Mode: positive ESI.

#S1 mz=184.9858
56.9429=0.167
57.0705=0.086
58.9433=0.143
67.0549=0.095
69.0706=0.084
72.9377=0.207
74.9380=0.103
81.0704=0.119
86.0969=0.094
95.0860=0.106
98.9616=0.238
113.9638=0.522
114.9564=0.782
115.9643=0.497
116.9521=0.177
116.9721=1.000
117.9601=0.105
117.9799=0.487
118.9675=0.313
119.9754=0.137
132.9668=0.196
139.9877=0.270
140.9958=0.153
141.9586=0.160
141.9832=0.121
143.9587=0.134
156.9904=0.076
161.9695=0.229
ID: Likely inorganic or metal-containing ion. Confidence 0.80. RT = 170 s

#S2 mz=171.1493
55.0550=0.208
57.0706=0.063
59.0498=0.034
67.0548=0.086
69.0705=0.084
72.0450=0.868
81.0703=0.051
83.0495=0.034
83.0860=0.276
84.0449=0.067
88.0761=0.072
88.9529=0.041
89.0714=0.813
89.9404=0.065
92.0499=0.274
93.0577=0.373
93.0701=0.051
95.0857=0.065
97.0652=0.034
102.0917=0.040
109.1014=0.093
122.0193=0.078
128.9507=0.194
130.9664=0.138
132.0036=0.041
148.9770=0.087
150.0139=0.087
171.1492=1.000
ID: Ion C9H19N2O+, likely [M+H]+ of C9H18N2O; structure open. Confidence 0.85. RT = 169 s.
Chance of each structure for C9H18N2O [M+H]+: 0.34 3-Cyclohexyl-1,1-dimethylurea, CN(C)C(=O)NC1CCCCC1; 0.66 something else

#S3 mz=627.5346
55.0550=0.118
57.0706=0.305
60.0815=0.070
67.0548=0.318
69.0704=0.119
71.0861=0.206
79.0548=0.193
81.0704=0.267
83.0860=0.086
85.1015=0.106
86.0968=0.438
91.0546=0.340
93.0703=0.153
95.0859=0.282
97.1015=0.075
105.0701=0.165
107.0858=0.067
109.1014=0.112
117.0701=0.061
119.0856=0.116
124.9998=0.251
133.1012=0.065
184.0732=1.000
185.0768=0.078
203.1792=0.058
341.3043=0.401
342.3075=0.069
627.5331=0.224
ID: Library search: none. No formula scored well. Fragments with one fitting formula: 95.0859 C7H11+, 91.0546 C7H7+, 86.0968 C5H12N+, 67.0548 C5H7+, 57.0706 C4H9+. Possible markers: 91.0546 (benzyl or tropylium). RT = 171 s

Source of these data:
MS platform: Q Exactive
Run type: blank
Method: C8 column, positive mode, Q Exactive
Title: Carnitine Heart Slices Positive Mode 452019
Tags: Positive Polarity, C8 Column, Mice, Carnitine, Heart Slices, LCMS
